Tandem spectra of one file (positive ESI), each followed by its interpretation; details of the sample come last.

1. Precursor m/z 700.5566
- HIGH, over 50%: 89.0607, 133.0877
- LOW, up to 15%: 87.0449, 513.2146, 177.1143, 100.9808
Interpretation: Best ion formula, uncertain: C36H78NO11+. RT = 892 s

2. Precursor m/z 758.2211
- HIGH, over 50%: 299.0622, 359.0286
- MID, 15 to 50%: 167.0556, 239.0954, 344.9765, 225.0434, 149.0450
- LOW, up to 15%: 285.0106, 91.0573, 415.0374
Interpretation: Reads as siloxane background ion. RT = 884 s

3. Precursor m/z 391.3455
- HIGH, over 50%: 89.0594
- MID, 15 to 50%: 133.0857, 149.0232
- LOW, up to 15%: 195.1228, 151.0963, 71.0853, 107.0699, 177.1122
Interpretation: No confident formula. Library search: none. RT = 902 s

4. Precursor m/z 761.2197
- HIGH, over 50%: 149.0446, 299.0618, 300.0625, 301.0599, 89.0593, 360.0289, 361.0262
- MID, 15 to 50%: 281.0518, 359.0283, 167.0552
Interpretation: No confident formula. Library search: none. RT = 890 s

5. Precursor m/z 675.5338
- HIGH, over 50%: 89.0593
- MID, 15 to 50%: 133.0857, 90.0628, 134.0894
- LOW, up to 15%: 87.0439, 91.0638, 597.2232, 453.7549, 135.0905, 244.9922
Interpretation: No confident formula. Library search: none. RT = 893 s

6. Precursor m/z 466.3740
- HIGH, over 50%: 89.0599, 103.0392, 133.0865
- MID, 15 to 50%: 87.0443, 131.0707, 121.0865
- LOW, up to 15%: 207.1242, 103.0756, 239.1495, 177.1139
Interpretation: Ion C24H52NO7+, likely [M+NH4]+ of C24H48O7; structure open. Class: Carboxylic acids and derivatives. RT = 893 s.
Annotated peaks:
207.1242 C12H17NO2+•
131.0707 C6H11O3+
121.0865 C5H13O3+
103.0756 C5H11O2+
103.0392 C4H7O3+
87.0443 C4H7O2+

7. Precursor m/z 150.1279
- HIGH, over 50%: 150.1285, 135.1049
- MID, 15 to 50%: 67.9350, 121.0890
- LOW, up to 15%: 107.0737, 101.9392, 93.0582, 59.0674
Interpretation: The ion is C10H16N+. This scan alone may not settle the call. RT = 894 s

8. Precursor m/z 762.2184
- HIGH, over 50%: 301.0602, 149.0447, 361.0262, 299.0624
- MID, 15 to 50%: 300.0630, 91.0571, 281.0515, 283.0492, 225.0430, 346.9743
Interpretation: No confident formula. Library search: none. RT = 890 s

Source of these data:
This injection: method: Orbitrap ID-X, LC-MS/MS; run type: blank
Title: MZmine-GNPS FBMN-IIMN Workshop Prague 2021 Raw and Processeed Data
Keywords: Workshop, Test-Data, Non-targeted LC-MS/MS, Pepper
